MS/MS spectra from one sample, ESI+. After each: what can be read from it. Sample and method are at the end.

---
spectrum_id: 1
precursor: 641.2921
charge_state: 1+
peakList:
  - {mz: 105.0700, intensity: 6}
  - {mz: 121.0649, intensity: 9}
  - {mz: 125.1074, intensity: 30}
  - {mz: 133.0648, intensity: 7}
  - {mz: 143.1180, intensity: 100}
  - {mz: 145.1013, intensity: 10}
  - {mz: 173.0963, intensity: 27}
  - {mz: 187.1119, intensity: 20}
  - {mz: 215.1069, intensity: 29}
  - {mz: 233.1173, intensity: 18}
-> Low-mass fragments fit 145.1013 C11H13+, 143.1180 C7H15N2O+, 125.1074 C7H13N2+, 121.0649 C8H9O+, 105.0700 C8H9+. Formula candidates: C30H45N2O13+ 0.47. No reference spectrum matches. tR 3.0 min.

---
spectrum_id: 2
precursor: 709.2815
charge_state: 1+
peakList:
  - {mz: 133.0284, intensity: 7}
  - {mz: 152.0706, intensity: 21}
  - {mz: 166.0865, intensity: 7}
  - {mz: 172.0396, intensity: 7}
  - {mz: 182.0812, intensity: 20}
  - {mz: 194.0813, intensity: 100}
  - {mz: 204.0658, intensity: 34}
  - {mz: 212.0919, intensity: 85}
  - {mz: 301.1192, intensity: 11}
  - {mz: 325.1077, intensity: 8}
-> Tentative composition C33H45N2O15+. Another ion of the same compound would help confirm this. (p = 0.54). tR 3.2 min.
Annotated peaks: m/z 133.0284 C8H5O2+; m/z 152.0706 C8H10NO2+; m/z 166.0865 C9H12NO2+; m/z 172.0396 C10H6NO2+; m/z 182.0812 C9H12NO3+; m/z 194.0813 C10H12NO3+; m/z 204.0658 C11H10NO3+; m/z 212.0919 C10H14NO4+; m/z 301.1192 C16H17N2O4+; m/z 325.1077 C19H17O5+

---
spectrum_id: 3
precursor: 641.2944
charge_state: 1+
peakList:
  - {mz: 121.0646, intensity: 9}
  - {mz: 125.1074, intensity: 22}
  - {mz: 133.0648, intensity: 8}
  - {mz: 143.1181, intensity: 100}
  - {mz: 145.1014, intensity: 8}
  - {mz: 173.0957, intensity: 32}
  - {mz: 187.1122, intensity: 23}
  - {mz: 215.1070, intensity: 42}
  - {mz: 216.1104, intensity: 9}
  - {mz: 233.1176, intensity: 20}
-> Low-mass fragments fit 145.1014 C11H13+, 143.1181 C7H15N2O+, 125.1074 C7H13N2+, 121.0646 C8H9O+. No confident formula. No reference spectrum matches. tR 3.3 min.

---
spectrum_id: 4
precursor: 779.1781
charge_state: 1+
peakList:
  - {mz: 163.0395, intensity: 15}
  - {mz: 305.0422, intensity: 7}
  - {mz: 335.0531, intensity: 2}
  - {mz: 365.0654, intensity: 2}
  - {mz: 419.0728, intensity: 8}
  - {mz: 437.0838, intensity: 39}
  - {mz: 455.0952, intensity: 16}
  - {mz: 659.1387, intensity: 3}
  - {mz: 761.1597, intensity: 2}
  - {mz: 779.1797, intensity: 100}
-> Tentatively Isovitexin 7-O-(6'''-caffeoyl)-glucopyranoside, O=C(C=Cc1ccc(O)c(O)c1)OCC1OC(Oc2cc3oc(-c4ccc(O)cc4)cc(=O)c3c(O)c2C2OC(CO)C(O)C(O)C2O)C(O)C(O)C1O or a related isomer (C36H36O18, [M+Na]+). (p = 0.53). tR 2.5 min.
Annotated peaks: m/z 163.0395 C9H7O3+; m/z 305.0422 C16H10NaO5+; m/z 335.0531 C17H12NaO6+; m/z 365.0654 C20H13O7+; m/z 419.0728 C21H16NaO8+; m/z 437.0838 C21H18NaO9+; m/z 455.0952 C21H20NaO10+; m/z 779.1797 precursor
Ranked candidates for C36H36O18 [M+Na]+: Isovitexin 7-O-(6'''-caffeoyl)-glucopyranoside, O=C(C=Cc1ccc(O)c(O)c1)OCC1OC(Oc2cc3oc(-c4ccc(O)cc4)cc(=O)c3c(O)c2C2OC(CO)C(O)C(O)C2O)C(O)C(O)C1O, p=0.13; O=C(C=Cc1ccc(O)c(O)c1)OCC1OC(OC2C(c3c(O)cc4oc(-c5ccc(O)cc5)cc(=O)c4c3O)OC(CO)C(O)C2O)C(O)C(O)C1O, p=0.06; something else, p=0.81

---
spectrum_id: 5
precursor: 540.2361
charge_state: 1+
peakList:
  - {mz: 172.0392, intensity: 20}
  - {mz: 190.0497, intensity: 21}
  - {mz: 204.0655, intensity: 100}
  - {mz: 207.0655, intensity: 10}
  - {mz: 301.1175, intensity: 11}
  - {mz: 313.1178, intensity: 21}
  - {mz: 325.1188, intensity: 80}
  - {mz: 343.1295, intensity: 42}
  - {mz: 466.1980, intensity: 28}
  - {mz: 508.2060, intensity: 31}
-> Tentative composition C28H34N3O8+. (p = 0.66). tR 2.7 min.
Annotated peaks: m/z 172.0392 C10H6NO2+; m/z 190.0497 C10H8NO3+; m/z 204.0655 C11H10NO3+; m/z 207.0655 C11H11O4+; m/z 301.1175 C16H17N2O4+; m/z 313.1178 C17H17N2O4+; m/z 325.1188 C18H17N2O4+; m/z 343.1295 C18H19N2O5+; m/z 466.1980 C25H28N3O6+ (loss of C3H6O2)

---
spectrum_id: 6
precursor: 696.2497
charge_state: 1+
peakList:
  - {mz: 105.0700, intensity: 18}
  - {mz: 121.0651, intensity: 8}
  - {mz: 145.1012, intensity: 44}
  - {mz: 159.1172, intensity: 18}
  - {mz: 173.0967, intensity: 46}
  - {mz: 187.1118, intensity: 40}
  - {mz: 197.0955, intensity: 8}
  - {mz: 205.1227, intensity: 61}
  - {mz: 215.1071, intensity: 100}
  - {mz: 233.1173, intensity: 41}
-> Formula candidates: C32H42NO16+ 0.66. The first would be C32H38O16 as [M+NH4]+. If C32H42NO16+: assigned ions: 233.1173 C14H17O3+, 215.1071 C14H15O2+, 205.1227 C13H17O2+, 197.0955 C14H13O+, 187.1118 C13H15O+, 173.0967 C12H13O+, 159.1172 C12H15+, 145.1012 C11H13+, 121.0651 C8H9O+, 105.0700 C8H9+. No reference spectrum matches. tR 3.3 min.

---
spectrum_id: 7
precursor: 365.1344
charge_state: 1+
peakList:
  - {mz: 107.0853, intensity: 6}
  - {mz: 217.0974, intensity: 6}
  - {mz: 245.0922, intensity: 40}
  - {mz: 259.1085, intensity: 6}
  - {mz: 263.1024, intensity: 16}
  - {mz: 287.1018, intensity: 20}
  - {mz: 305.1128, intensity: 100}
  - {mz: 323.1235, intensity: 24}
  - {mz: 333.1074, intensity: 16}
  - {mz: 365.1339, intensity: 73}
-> C17H21N2O7+; most likely C17H20N2O7 as [M+H]+. No structure assigned. (p = 0.88). tR 2.4 min.
Annotated peaks: m/z 107.0853 C8H11+; m/z 217.0974 C12H13N2O2+; m/z 245.0922 C13H13N2O3+; m/z 259.1085 C14H15N2O3+; m/z 263.1024 C13H15N2O4+; m/z 287.1018 C15H15N2O4+ (loss of C2H6O3); m/z 305.1128 C15H17N2O5+ (loss of C2H4O2); m/z 323.1235 C15H19N2O6+ (loss of C2H2O); m/z 333.1074 C16H17N2O6+ (loss of CH4O); m/z 365.1339 precursor

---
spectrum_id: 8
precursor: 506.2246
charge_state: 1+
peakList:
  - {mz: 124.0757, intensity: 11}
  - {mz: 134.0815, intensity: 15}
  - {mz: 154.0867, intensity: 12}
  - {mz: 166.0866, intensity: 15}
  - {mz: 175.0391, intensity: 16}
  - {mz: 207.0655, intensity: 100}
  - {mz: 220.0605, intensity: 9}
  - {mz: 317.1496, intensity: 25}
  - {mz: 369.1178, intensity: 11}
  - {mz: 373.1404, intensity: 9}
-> Low-mass fragments fit 166.0866 C9H12NO2+, 154.0867 C8H12NO2+, 134.0815 C5H12NO3+, 124.0757 C7H10NO+. No confident formula. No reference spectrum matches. tR 2.2 min.

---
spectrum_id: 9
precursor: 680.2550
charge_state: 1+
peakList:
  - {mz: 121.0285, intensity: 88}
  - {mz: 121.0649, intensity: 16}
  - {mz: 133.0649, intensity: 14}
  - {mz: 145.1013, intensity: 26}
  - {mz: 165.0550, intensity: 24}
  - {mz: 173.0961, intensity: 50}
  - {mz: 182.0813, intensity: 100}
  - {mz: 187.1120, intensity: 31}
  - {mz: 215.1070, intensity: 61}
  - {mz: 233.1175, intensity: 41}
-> Formula candidates: C32H42NO15+ 0.71. The first would be C32H38O15 as [M+NH4]+. If C32H42NO15+: main product ions: 233.1175 C14H17O3+, 215.1070 C14H15O2+, 187.1120 C13H15O+, 182.0813 C9H12NO3+, 173.0961 C12H13O+, 165.0550 C9H9O3+, 145.1013 C11H13+, 133.0649 C9H9O+, 121.0649 C8H9O+, 121.0285 C7H5O2+. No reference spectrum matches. tR 3.2 min.

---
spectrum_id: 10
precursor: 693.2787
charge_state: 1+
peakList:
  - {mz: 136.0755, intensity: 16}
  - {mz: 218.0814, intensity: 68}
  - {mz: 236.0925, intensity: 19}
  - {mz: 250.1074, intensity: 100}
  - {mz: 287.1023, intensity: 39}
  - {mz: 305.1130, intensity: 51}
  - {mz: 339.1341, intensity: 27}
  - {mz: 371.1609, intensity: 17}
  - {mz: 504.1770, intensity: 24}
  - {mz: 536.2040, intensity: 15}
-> Low-mass fragments fit 136.0755 C8H10NO+. Commonly read as 136.0755 (tyrosine immonium), though other structures fit. No confident formula. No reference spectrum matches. tR 3.2 min.

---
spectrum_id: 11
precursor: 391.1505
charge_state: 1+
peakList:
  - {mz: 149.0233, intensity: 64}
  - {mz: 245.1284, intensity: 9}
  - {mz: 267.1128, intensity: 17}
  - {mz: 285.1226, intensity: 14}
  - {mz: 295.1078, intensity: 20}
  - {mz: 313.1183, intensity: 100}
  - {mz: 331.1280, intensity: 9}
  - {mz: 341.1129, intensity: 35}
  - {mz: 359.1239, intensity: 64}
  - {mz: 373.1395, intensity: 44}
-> C19H23N2O7+; most likely C19H22N2O7 as [M+H]+. No structure assigned. (p = 0.86). tR 2.4 min.
Annotated peaks: m/z 149.0233 C8H5O3+; m/z 245.1284 C14H17N2O2+; m/z 267.1128 C16H15N2O2+; m/z 285.1226 C16H17N2O3+; m/z 295.1078 C17H15N2O3+ (loss of C2H8O4); m/z 313.1183 C17H17N2O4+ (loss of C2H6O3); m/z 331.1280 C17H19N2O5+ (loss of C2H4O2); m/z 341.1129 C18H17N2O5+ (loss of CH6O2); m/z 359.1239 C18H19N2O6+ (loss of CH4O); m/z 373.1395 C19H21N2O6+ (loss of H2O)
Ranked candidates for C19H22N2O7 [M+H]+: Cc1c(C=O)[nH]c(Cc2[nH]c(C(=O)O)c(C)c2CCC(=O)O)c1CCC(=O)O, p=0.16; something else, p=0.84

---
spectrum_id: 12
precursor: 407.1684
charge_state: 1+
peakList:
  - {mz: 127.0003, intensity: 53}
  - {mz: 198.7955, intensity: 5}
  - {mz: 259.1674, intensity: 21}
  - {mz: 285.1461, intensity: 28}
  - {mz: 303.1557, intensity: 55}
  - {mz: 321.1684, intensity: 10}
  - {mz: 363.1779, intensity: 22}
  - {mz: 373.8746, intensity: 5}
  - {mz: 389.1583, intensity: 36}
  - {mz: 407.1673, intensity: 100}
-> C19H28NaO8+; most likely C19H28O8 as [M+Na]+. No structure assigned. (p = 1.00). tR 3.1 min.
Annotated peaks: m/z 127.0003 C3H4NaO4+; m/z 259.1674 C15H24NaO2+; m/z 285.1461 C16H22NaO3+; m/z 321.1684 C16H26NaO5+ (loss of C3H2O3); m/z 363.1779 C18H28NaO6+ (loss of CO2); m/z 389.1583 C19H26NaO7+ (loss of H2O); m/z 407.1673 precursor

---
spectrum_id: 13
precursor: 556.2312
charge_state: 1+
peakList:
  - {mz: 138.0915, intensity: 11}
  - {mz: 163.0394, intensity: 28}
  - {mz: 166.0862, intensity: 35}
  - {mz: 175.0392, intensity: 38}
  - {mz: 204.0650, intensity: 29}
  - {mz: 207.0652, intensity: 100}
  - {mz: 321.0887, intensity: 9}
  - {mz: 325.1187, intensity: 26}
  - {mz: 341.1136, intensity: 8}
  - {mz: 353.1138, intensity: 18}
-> Tentative composition C28H34N3O9+. (p = 0.51). tR 2.7 min.
Annotated peaks: m/z 138.0915 C8H12NO+; m/z 163.0394 C9H7O3+; m/z 166.0862 C9H12NO2+; m/z 175.0392 C10H7O3+; m/z 204.0650 C11H10NO3+; m/z 207.0652 C11H11O4+; m/z 325.1187 C18H17N2O4+; m/z 341.1136 C18H17N2O5+; m/z 353.1138 C19H17N2O5+

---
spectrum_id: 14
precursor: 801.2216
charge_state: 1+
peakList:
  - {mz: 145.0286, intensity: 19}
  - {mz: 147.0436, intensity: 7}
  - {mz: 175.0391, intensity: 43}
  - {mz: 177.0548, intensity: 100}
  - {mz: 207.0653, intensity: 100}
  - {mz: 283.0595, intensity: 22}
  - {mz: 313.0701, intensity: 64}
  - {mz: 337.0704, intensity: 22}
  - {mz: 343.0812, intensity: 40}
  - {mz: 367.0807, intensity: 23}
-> Tentatively 6'''-O-Sinapoylsaponarin, COc1cc(C=CC(=O)OCC2OC(Oc3cc4oc(-c5ccc(O)cc5)cc(=O)c4c(O)c3C3OC(CO)C(O)C(O)C3O)C(O)C(O)C2O)cc(OC)c1O or a related isomer (C38H40O19, [M+H]+). (p = 0.52). tR 2.7 min.
Annotated peaks: m/z 145.0286 C9H5O2+; m/z 147.0436 C9H7O2+; m/z 175.0391 C10H7O3+; m/z 177.0548 C10H9O3+; m/z 207.0653 C11H11O4+; m/z 283.0595 C16H11O5+; m/z 313.0701 C17H13O6+; m/z 337.0704 C19H13O6+; m/z 343.0812 C18H15O7+; m/z 367.0807 C20H15O7+
Ranked candidates for C38H40O19 [M+H]+: 6'''-O-Sinapoylsaponarin, COc1cc(C=CC(=O)OCC2OC(Oc3cc4oc(-c5ccc(O)cc5)cc(=O)c4c(O)c3C3OC(CO)C(O)C(O)C3O)C(O)C(O)C2O)cc(OC)c1O, p=0.14; 2''-O-(6-sinapoylglucosyl)isovitexin, COc1cc(C=CC(=O)OCC2OC(OC3C(c4c(O)cc5oc(-c6ccc(O)cc6)cc(=O)c5c4O)OC(CO)C(O)C3O)C(O)C(O)C2O)cc(OC)c1O, p=0.09; something else, p=0.77

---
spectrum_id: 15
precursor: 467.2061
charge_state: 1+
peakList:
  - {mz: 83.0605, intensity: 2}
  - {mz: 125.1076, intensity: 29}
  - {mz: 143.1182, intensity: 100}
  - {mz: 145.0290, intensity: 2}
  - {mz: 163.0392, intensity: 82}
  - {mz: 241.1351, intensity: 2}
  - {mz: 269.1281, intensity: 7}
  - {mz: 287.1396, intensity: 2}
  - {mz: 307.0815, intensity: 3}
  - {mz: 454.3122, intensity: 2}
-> Low-mass fragments fit 143.1182 C7H15N2O+, 125.1076 C7H13N2+. Formula candidates: C19H35N2O9S+ 0.36. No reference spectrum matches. tR 2.2 min.

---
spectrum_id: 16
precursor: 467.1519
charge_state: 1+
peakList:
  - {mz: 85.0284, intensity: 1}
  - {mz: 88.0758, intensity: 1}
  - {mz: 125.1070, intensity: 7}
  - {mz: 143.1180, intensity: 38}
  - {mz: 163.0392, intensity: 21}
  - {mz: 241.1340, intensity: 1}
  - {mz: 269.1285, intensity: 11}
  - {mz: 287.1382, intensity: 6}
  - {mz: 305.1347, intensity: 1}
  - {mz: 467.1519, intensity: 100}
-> Formula candidates: C17H27N2O13+ 0.64; C18H31N2O8S2+ 0.08. The first would be C17H26N2O13 as [M+H]+. If C17H27N2O13+: fragments: 287.1382 C16H19N2O3+, 269.1285 C16H17N2O2+, 163.0392 C9H7O3+, 143.1180 C7H15N2O+, 125.1070 C7H13N2+. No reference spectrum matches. tR 2.5 min.

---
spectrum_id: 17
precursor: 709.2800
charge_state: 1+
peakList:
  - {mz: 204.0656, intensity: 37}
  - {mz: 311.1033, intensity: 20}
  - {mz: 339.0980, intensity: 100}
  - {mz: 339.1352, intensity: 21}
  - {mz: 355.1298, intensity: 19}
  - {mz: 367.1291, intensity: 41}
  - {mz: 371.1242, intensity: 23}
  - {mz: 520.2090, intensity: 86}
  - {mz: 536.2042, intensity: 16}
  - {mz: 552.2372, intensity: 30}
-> No confident formula. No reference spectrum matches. tR 3.0 min.

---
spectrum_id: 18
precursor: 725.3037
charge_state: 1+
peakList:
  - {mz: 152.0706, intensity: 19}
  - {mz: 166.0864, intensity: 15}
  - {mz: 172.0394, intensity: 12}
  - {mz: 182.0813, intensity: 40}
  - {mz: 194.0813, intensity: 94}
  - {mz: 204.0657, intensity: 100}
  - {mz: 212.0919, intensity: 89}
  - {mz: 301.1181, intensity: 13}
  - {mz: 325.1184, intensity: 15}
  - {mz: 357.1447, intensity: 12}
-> Low-mass fragments fit 152.0706 C8H10NO2+. Formula candidates: C36H45N4O12+ 0.10. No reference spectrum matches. tR 2.7 min.

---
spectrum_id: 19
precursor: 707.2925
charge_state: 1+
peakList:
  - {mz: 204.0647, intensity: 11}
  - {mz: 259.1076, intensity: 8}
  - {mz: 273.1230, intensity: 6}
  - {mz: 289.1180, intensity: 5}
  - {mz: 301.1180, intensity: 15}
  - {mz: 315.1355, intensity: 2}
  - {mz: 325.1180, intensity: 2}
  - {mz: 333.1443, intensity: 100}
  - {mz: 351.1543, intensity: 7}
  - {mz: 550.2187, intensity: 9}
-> Tentative composition C36H43N4O11+. This scan alone may not settle the call. (p = 0.77). tR 3.1 min.
Annotated peaks: m/z 259.1076 C14H15N2O3+; m/z 273.1230 C15H17N2O3+; m/z 289.1180 C15H17N2O4+; m/z 301.1180 C16H17N2O4+; m/z 333.1443 C17H21N2O5+; m/z 351.1543 C17H23N2O6+; m/z 550.2187 C29H32N3O8+

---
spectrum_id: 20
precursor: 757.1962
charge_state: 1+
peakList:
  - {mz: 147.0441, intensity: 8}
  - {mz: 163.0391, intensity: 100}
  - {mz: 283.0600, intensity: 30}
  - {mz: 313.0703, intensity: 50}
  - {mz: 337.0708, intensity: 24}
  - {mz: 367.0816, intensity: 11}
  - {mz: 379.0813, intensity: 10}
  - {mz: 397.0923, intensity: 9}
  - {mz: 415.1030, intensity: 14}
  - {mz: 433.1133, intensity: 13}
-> Tentatively O=C(C=Cc1ccc(O)c(O)c1)OCC1OC(OC2C(c3c(O)cc4oc(-c5ccc(O)cc5)cc(=O)c4c3O)OC(CO)C(O)C2O)C(O)C(O)C1O or a related isomer (C36H36O18, [M+H]+). (p = 0.53). tR 2.6 min.
Annotated peaks: m/z 147.0441 C9H7O2+; m/z 163.0391 C9H7O3+; m/z 283.0600 C16H11O5+; m/z 313.0703 C17H13O6+; m/z 337.0708 C19H13O6+; m/z 367.0816 C20H15O7+; m/z 379.0813 C21H15O7+; m/z 397.0923 C21H17O8+; m/z 415.1030 C21H19O9+; m/z 433.1133 C21H21O10+
Ranked candidates for C36H36O18 [M+H]+: O=C(C=Cc1ccc(O)c(O)c1)OCC1OC(OC2C(c3c(O)cc4oc(-c5ccc(O)cc5)cc(=O)c4c3O)OC(CO)C(O)C2O)C(O)C(O)C1O, p=0.23; Isovitexin 7-O-(6'''-caffeoyl)-glucopyranoside, O=C(C=Cc1ccc(O)c(O)c1)OCC1OC(Oc2cc3oc(-c4ccc(O)cc4)cc(=O)c3c(O)c2C2OC(CO)C(O)C(O)C2O)C(O)C(O)C1O, p=0.08; something else, p=0.69

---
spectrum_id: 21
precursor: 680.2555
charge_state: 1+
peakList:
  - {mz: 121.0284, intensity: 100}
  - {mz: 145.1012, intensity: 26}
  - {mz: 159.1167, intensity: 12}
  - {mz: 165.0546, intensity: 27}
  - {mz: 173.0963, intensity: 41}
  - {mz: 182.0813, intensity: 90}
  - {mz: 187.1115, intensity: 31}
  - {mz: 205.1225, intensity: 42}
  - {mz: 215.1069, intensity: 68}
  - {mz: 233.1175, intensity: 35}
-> Formula candidates: C32H42NO15+ 0.76. The first would be C32H38O15 as [M+NH4]+. If C32H42NO15+: peaks explained: 233.1175 C14H17O3+, 215.1069 C14H15O2+, 205.1225 C13H17O2+, 187.1115 C13H15O+, 182.0813 C9H12NO3+, 173.0963 C12H13O+, 165.0546 C9H9O3+, 159.1167 C12H15+, 145.1012 C11H13+, 121.0284 C7H5O2+. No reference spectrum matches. tR 3.3 min.

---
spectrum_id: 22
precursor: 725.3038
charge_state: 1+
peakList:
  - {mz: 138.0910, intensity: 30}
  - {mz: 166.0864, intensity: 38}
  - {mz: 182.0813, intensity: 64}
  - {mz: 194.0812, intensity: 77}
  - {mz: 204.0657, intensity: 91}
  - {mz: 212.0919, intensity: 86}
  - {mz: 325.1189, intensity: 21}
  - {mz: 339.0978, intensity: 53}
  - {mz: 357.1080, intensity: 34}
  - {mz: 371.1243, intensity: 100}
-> Tentative composition C36H45N4O12+. Another ion of the same compound would help confirm this. (p = 0.52). tR 2.8 min.
Annotated peaks: m/z 138.0910 C8H12NO+; m/z 166.0864 C9H12NO2+; m/z 182.0813 C9H12NO3+; m/z 194.0812 C10H12NO3+; m/z 204.0657 C11H10NO3+; m/z 212.0919 C10H14NO4+; m/z 325.1189 C18H17N2O4+; m/z 339.0978 C18H15N2O5+; m/z 357.1080 C18H17N2O6+; m/z 371.1243 C19H19N2O6+

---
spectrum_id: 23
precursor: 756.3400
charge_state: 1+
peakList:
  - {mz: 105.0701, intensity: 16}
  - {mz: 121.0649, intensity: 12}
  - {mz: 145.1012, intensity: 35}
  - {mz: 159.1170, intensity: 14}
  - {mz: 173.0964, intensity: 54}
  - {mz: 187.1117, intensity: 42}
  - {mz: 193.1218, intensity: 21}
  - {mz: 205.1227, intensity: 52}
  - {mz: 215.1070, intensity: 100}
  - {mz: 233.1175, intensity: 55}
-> Tentative composition C36H54NO16+. (p = 0.57). tR 3.3 min.
Annotated peaks: m/z 105.0701 C8H9+; m/z 121.0649 C8H9O+; m/z 145.1012 C11H13+; m/z 159.1170 C12H15+; m/z 173.0964 C12H13O+; m/z 187.1117 C13H15O+; m/z 193.1218 C12H17O2+; m/z 205.1227 C13H17O2+; m/z 215.1070 C14H15O2+; m/z 233.1175 C14H17O3+

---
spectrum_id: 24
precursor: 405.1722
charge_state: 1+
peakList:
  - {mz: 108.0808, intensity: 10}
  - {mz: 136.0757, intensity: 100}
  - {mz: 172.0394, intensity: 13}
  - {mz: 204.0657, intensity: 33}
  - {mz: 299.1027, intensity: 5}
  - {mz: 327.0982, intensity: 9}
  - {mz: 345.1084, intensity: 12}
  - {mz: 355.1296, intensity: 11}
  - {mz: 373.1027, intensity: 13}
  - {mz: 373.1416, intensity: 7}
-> Low-mass fragments fit 136.0757 C8H10NO+, 108.0808 C7H10N+. Commonly read as 136.0757 (tyrosine immonium), though other structures fit. No confident formula. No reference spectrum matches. tR 2.7 min.

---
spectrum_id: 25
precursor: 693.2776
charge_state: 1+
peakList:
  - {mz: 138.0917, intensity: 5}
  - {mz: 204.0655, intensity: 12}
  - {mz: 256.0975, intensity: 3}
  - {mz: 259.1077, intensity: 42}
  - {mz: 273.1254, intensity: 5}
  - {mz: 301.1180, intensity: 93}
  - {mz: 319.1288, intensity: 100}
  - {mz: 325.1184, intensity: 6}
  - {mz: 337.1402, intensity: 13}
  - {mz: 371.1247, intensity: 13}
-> C35H41N4O11+; most likely C35H40N4O11 as [M+H]+. No structure assigned. (p = 0.71). tR 2.7 min.
Annotated peaks: m/z 138.0917 C8H12NO+; m/z 204.0655 C11H10NO3+; m/z 259.1077 C14H15N2O3+; m/z 301.1180 C16H17N2O4+; m/z 319.1288 C16H19N2O5+; m/z 325.1184 C18H17N2O4+; m/z 337.1402 C16H21N2O6+; m/z 371.1247 C19H19N2O6+

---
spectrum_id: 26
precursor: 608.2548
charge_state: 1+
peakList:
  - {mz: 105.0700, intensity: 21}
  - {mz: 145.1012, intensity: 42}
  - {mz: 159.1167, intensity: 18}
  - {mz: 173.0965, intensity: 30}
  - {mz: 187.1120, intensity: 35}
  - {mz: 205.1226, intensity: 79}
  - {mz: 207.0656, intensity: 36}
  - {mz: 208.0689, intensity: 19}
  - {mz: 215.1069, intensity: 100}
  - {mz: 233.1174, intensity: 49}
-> Tentative composition C26H42NO15+. (p = 0.68). tR 3.1 min.
Annotated peaks: m/z 105.0700 C8H9+; m/z 145.1012 C11H13+; m/z 159.1167 C12H15+; m/z 173.0965 C12H13O+; m/z 187.1120 C13H15O+; m/z 205.1226 C13H17O2+; m/z 207.0656 C11H11O4+; m/z 215.1069 C14H15O2+; m/z 233.1174 C14H17O3+

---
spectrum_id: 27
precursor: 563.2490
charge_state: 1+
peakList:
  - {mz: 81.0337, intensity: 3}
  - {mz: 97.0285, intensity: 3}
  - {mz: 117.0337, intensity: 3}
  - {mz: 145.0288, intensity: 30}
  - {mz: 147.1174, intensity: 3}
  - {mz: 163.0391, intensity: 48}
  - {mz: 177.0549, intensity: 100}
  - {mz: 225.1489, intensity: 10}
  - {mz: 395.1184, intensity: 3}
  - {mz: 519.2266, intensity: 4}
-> C29H39O11+; most likely C29H38O11 as [M+H]+. No structure assigned. (p = 0.87). tR 3.2 min.
Annotated peaks: m/z 145.0288 C9H5O2+; m/z 163.0391 C9H7O3+; m/z 177.0549 C10H9O3+; m/z 225.1489 C13H21O3+

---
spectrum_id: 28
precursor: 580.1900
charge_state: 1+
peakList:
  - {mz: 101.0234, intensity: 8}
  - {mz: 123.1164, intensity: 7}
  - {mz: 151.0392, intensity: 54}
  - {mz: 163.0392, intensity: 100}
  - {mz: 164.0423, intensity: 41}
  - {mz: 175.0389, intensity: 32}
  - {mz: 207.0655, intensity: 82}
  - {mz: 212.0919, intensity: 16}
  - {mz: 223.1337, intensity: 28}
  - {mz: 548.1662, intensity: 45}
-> Tentative composition C23H34NO16+. (p = 0.51). tR 2.6 min.
Annotated peaks: m/z 101.0234 C4H5O3+; m/z 123.1164 C9H15+; m/z 151.0392 C8H7O3+; m/z 163.0392 C9H7O3+; m/z 175.0389 C10H7O3+; m/z 207.0655 C11H11O4+; m/z 212.0919 C10H14NO4+; m/z 223.1337 C13H19O3+

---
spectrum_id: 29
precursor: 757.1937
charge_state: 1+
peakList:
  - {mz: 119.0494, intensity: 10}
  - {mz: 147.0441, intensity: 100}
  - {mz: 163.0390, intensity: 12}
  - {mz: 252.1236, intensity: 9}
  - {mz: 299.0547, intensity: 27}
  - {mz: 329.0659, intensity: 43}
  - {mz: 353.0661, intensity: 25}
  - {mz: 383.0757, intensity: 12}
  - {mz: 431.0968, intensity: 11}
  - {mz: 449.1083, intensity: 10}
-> Formula candidates: C31H37N2O20+ 0.76. If C31H37N2O20+: peaks explained: 449.1083 C21H21O11+, 431.0968 C21H19O10+, 383.0757 C20H15O8+, 353.0661 C19H13O7+, 329.0659 C17H13O7+, 299.0547 C16H11O6+, 252.1236 C13H18NO4+, 163.0390 C9H7O3+, 147.0441 C9H7O2+, 119.0494 C8H7O+. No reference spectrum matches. tR 2.5 min.

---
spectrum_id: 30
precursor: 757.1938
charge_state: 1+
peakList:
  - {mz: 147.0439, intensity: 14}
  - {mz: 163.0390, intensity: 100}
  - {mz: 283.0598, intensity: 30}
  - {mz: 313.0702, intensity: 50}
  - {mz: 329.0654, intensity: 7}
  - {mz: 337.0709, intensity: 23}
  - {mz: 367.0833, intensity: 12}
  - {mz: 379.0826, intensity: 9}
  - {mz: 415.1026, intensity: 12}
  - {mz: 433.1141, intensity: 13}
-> Tentatively O=C(C=Cc1ccc(O)c(O)c1)OCC1OC(OC2C(c3c(O)cc4oc(-c5ccc(O)cc5)cc(=O)c4c3O)OC(CO)C(O)C2O)C(O)C(O)C1O or a related isomer (C36H36O18, [M+H]+). Likely class: Flavonoids. (p = 0.52). tR 2.6 min.
Annotated peaks: m/z 147.0439 C9H7O2+; m/z 163.0390 C9H7O3+; m/z 283.0598 C16H11O5+; m/z 313.0702 C17H13O6+; m/z 329.0654 C17H13O7+; m/z 337.0709 C19H13O6+; m/z 379.0826 C21H15O7+; m/z 415.1026 C21H19O9+; m/z 433.1141 C21H21O10+
Ranked candidates for C36H36O18 [M+H]+: O=C(C=Cc1ccc(O)c(O)c1)OCC1OC(OC2C(c3c(O)cc4oc(-c5ccc(O)cc5)cc(=O)c4c3O)OC(CO)C(O)C2O)C(O)C(O)C1O, p=0.23; Isovitexin 7-O-(6'''-caffeoyl)-glucopyranoside, O=C(C=Cc1ccc(O)c(O)c1)OCC1OC(Oc2cc3oc(-c4ccc(O)cc4)cc(=O)c3c(O)c2C2OC(CO)C(O)C(O)C2O)C(O)C(O)C1O, p=0.08; something else, p=0.69

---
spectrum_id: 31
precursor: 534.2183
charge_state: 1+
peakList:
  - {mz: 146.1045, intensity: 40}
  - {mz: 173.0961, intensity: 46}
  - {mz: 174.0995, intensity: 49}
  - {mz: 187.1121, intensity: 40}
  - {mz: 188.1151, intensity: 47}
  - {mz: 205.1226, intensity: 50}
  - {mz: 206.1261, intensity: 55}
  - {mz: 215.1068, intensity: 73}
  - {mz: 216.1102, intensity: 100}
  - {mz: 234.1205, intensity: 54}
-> The ion is C23H36NO13+. This scan alone may not settle the call. tR 3.1 min.

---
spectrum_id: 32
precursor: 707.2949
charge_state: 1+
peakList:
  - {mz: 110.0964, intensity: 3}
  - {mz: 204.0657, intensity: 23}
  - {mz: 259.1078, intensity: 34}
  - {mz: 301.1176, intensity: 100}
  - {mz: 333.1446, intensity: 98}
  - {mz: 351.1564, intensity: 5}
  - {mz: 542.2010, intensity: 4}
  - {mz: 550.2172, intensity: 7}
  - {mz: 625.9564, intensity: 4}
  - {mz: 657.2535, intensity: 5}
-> Tentative composition C36H43N4O11+. This scan alone may not settle the call. (p = 0.74). tR 3.0 min.
Annotated peaks: m/z 204.0657 C11H10NO3+; m/z 259.1078 C14H15N2O3+; m/z 301.1176 C16H17N2O4+; m/z 333.1446 C17H21N2O5+; m/z 351.1564 C17H23N2O6+; m/z 550.2172 C29H32N3O8+; m/z 657.2535 C35H37N4O9+ (loss of CH6O2)

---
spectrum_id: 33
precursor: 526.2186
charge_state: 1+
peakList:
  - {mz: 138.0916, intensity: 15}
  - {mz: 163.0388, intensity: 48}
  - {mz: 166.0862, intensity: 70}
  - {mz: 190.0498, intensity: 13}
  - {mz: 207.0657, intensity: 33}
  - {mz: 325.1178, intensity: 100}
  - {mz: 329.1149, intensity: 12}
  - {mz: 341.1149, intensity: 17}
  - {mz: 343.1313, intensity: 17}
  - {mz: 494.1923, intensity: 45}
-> C27H32N3O8+; most likely C27H31N3O8 as [M+H]+. No structure assigned. (p = 0.82). tR 2.8 min.
Annotated peaks: m/z 138.0916 C8H12NO+; m/z 163.0388 C9H7O3+; m/z 166.0862 C9H12NO2+; m/z 190.0498 C10H8NO3+; m/z 207.0657 C11H11O4+; m/z 325.1178 C18H17N2O4+; m/z 329.1149 C20H15N3O2+•; m/z 343.1313 C21H17N3O2+•; m/z 494.1923 C26H28N3O7+ (loss of CH4O)

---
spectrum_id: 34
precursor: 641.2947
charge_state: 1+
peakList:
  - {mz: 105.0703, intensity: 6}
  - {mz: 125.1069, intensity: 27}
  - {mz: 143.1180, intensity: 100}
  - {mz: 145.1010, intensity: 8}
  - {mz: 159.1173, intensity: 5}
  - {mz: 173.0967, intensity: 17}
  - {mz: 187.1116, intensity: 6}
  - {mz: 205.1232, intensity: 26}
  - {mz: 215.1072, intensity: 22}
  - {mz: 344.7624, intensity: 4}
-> Low-mass fragments fit 159.1173 C12H15+, 145.1010 C11H13+, 143.1180 C7H15N2O+, 125.1069 C7H13N2+, 105.0703 C8H9+. No confident formula. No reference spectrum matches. tR 3.2 min.

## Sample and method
Source: Cucumis melo
Instrument: q-exactive
Treatment: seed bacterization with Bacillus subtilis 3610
Time: 45 days plant
Material: leaf
Data set: Bacterized plants 2 - control and 3610
MassIVE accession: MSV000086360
